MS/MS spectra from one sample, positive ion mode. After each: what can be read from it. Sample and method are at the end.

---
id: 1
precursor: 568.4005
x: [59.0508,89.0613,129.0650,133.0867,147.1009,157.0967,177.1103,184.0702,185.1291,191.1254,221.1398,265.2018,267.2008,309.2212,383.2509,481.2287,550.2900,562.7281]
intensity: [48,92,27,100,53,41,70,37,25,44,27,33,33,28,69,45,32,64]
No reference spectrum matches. Formula: undetermined. By mass alone: 89.0613 C4H9O2+. Commonly read as 89.0613 (polyethylene glycol unit), though other structures fit. Elutes at 368 s.

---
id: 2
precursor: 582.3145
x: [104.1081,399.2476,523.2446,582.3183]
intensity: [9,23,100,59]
Probably PC 20:3, C28H50NO8P, as [M+Na]+. Confidence 0.85. Elutes at 372 s.
Peaks: 582.3183 C28H50NNaO8P+ precursor; 523.2446 C25H41NaO8P+ loss of C3H9N; 104.1081 C5H14NO+

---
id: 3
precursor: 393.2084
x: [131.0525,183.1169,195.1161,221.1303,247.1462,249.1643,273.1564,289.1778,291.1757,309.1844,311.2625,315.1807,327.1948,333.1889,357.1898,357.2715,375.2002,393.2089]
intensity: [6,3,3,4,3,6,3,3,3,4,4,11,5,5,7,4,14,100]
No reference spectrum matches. Formula: undetermined. Precursor loses H2O to 375.2002, 2 H2O to 357.1898, C2H4O2 to 333.1889. Elutes at 374 s.

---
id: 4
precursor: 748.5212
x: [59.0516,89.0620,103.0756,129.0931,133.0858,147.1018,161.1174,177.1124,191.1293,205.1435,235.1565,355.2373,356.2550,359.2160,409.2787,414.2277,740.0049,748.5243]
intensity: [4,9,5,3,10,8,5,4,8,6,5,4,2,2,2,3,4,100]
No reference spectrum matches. Formula: undetermined. Elutes at 369 s.

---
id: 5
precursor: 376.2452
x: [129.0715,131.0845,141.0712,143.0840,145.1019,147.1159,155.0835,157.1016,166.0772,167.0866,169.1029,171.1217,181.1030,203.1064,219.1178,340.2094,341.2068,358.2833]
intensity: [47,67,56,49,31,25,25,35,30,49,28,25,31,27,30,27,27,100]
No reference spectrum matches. Formula: undetermined. By mass alone: 169.1029 C13H13+, 157.1016 C12H13+, 145.1019 C11H13+, 141.0712 C11H9+, 129.0715 C10H9+. Elutes at 371 s.

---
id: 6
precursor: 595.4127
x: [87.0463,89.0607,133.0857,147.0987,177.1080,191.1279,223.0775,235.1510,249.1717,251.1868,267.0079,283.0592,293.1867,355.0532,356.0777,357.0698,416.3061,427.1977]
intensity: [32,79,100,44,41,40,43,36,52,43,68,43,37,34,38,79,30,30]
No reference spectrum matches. Formula: undetermined. By mass alone: 89.0607 C4H9O2+. Commonly read as 89.0607 (polyethylene glycol unit), though other structures fit. Elutes at 375 s.

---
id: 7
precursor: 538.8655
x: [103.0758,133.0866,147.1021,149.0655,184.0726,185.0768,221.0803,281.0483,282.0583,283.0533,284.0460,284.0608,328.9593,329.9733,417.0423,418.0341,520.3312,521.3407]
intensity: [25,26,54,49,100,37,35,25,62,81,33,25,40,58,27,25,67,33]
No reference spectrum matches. Formula: undetermined. Elutes at 368 s.

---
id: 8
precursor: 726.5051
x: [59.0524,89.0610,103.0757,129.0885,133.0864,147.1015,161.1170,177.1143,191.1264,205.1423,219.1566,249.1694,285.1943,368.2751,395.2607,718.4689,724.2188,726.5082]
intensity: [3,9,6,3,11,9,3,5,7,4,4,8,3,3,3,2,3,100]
A weak lead: PC 32:4, C40H72NO8P, [M+H]+. Confidence 0.56. Elutes at 371 s.
Peaks: 726.5082 C40H73NO8P+ precursor; 249.1694 C12H25O5+; 161.1170 C8H17O3+; 147.1015 C7H15O3+; 103.0757 C5H11O2+

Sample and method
Source: Homo sapiens
Instrument: Q-Tof Premier
Study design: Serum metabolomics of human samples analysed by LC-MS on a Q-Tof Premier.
Run details: material: serum; method: Q-Tof Premier
Title: serum metabolomics
Repository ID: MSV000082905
